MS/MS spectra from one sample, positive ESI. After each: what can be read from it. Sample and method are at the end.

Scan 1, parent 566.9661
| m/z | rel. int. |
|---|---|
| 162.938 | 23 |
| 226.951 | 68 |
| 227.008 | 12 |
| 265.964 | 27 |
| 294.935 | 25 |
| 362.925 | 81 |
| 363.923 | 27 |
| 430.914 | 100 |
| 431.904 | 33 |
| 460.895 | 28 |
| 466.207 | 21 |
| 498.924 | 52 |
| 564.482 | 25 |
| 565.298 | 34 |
Reads as inorganic or metal-containing ion. It comes off at 10.3 min.

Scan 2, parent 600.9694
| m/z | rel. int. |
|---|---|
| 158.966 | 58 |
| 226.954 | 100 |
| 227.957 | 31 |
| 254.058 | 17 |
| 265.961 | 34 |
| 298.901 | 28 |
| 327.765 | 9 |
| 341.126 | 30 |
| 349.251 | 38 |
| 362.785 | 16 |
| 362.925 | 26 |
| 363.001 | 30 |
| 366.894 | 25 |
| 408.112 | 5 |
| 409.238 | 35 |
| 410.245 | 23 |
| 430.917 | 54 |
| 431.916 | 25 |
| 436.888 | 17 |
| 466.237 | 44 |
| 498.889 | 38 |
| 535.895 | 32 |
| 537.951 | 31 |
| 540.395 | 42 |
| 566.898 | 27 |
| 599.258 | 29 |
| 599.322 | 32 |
Reads as inorganic or metal-containing ion. It comes off at 10.7 min.

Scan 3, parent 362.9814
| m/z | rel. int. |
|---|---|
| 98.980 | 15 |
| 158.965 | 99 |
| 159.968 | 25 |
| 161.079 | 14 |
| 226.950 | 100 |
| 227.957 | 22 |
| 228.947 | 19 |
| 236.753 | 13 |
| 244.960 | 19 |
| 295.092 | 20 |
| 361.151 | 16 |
Reads as inorganic or metal-containing ion. It comes off at 9.8 min.

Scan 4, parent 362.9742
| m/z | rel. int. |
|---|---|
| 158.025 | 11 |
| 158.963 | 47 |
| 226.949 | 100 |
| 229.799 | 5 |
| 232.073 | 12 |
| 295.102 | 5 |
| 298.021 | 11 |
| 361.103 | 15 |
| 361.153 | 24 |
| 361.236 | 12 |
Reads as inorganic or metal-containing ion. It comes off at 9.7 min.

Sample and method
Organism listed for the study: Homo sapiens
MS platform: maXis
Preparation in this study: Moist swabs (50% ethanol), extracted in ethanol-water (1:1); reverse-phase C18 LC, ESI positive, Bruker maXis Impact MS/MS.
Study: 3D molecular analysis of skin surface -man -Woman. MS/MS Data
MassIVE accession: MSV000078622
